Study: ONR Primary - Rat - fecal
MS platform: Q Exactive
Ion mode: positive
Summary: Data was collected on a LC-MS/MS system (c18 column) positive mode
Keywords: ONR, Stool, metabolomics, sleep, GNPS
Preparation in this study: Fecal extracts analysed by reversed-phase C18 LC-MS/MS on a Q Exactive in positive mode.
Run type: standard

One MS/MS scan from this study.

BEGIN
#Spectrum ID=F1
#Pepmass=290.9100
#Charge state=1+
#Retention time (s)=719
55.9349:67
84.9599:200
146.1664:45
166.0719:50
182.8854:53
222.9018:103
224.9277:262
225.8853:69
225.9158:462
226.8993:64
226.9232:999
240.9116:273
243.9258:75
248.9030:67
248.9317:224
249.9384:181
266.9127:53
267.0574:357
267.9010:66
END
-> Reads as inorganic or metal-containing ion. Estimated probability 0.80.
